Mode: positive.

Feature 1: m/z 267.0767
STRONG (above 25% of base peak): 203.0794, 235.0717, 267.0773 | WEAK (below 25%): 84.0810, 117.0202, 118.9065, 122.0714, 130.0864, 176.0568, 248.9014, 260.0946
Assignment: Fragments with one fitting formula: 130.0864 C6H12NO2+, 122.0714 C6H8N3+, 84.0810 C5H10N+. Commonly read as 84.0810 (lysine or pipecolate immonium), though other structures fit. It comes off at 0.8 min.

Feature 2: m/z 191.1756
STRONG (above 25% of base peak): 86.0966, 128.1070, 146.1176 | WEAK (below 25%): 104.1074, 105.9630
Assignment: Ion C9H23N2O2+, likely [M+NH4]+ of C9H19NO2; structure open. It comes off at 0.9 min.
Possible structures for C9H19NO2 [M+NH4]+ (probability): 0.43 N-(5-hydroxypentyl)butanamide, CCCC(=O)NCCCCCO; 0.57 not listed
Peak assignments: 86.0966 = C5H12N+ loss of C4H11NO2; 104.1074 = C5H14NO+ loss of C4H9NO; 128.1070 = C7H14NO+ loss of C2H9NO; 146.1176 = C7H16NO2+ loss of C2H7N

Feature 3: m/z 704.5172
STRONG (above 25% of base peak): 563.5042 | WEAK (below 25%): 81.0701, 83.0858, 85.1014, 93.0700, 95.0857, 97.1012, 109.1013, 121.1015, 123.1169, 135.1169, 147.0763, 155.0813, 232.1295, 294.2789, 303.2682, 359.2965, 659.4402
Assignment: Fragments with one fitting formula: 135.1169 C10H15+, 121.1015 C9H13+, 109.1013 C8H13+, 97.1012 C7H13+, 95.0857 C7H11+, 85.1014 C6H13+, 83.0858 C6H11+, 81.0701 C6H9+. It comes off at 17.4 min.

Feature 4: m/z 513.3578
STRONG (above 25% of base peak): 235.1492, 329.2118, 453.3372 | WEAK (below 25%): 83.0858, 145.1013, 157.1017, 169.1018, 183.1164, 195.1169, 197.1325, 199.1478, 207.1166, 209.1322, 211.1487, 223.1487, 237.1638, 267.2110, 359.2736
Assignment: Tentative composition C32H49O5+. It comes off at 17.3 min.
Possible structures (probability): 0.09 C=C(CCC(C)C1CC=C2C3=C(C(O)C(OC(C)=O)C21C)C1(C)CC(O)C(O)C(C)(CO)C1CC3)C(C)C as [M+H-H2O]+; 0.07 C=C(CCC(C)C1CC=C2C3=C(C(=O)C(OC(C)=O)C21C)C1(C)CC(O)C(O)C(C)(C)C1CC3)C(C)C as [M+H]+; 0.04 3-O-Acetyl-16alpha-hydroxydehydrotrametenolic acid, CC(=O)OC1CCC2(C)C3=CCC4(C)C(C(CCC=C(C)C)C(=O)O)C(O)CC4(C)C3=CCC2C1(C)C as [M+H]+; 0.80 not listed
Peak assignments: 83.0858 = C6H11+; 145.1013 = C11H13+; 157.1017 = C12H13+; 169.1018 = C13H13+; 183.1164 = C14H15+; 195.1169 = C15H15+; 197.1325 = C15H17+; 199.1478 = C15H19+; 207.1166 = C16H15+; 209.1322 = C16H17+; 211.1487 = C16H19+; 223.1487 = C17H19+; 235.1492 = C18H19+; 237.1638 = C18H21+; 267.2110 = C20H27+; 329.2118 = C21H29O3+ loss of C11H20O2; 453.3372 = C30H45O3+ loss of C2H4O2

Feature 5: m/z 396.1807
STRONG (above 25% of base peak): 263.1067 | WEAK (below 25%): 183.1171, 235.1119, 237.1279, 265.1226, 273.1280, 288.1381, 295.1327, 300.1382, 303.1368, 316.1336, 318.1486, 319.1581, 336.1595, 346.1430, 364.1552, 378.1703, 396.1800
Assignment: Ion C23H26NO5+, likely [M+H]+ of C23H25NO5; structure open. It comes off at 13.5 min.
Peak assignments: 183.1171 = C14H15+; 235.1119 = C17H15O+ loss of C6H11NO4; 237.1279 = C17H17O+ loss of C6H9NO4; 263.1067 = C18H15O2+ loss of C5H11NO3; 265.1226 = C18H17O2+ loss of C5H9NO3; 273.1280 = C20H17O+ loss of C3H9NO4; 288.1381 = C20H18NO+ loss of C3H8O4; 295.1327 = C19H19O3+ loss of C4H7NO2; 300.1382 = C21H18NO+ loss of C2H8O4; 303.1368 = C21H19O2+ loss of C2H7NO3; 316.1336 = C21H18NO2+ loss of C2H8O3; 318.1486 = C21H20NO2+ loss of C2H6O3; 319.1581 = C21H21NO2+•; 336.1595 = C21H22NO3+ loss of C2H4O2; 346.1430 = C22H20NO3+ loss of CH6O2; 364.1552 = C22H22NO4+ loss of CH4O; 378.1703 = C23H24NO4+ loss of H2O; 396.1800 = C23H26NO5+ (precursor)

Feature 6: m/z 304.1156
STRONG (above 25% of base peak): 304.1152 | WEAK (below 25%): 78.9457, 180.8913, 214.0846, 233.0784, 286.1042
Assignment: Tentative composition C14H19NNaO5+. It comes off at 9.0 min.
Peak assignments: 214.0846 = C11H13NNaO2+ loss of C3H6O3; 233.0784 = C11H14NaO4+ loss of C3H5NO; 286.1042 = C14H17NNaO4+ loss of H2O; 304.1152 = C14H19NNaO5+ (precursor)

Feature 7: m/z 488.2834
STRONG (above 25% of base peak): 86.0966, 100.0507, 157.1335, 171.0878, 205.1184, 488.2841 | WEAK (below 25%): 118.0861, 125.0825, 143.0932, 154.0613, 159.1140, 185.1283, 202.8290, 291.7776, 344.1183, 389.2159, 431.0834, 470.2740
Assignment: Fragments with one fitting formula: 171.0878 C6H11N4O2+, 118.0861 C5H12NO2+, 100.0507 C3H6N3O+, 86.0966 C5H12N+. Commonly read as 86.0966 (leucine or isoleucine immonium), though other structures fit. It comes off at 6.8 min.

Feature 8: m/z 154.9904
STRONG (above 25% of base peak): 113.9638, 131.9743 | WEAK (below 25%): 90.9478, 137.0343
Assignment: Reads as inorganic or metal-containing ion. It comes off at 0.9 min.

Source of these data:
Organism: Fusarium culmorum
Mass spectrometer: Q-Exactive
Study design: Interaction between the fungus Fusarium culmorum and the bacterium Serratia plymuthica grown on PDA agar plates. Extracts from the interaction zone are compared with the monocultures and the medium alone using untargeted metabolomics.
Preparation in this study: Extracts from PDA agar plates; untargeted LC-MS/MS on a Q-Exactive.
Sample: medium: PDA agar; treatment: monoculture
Title: Fusarium - Serratia Interaction
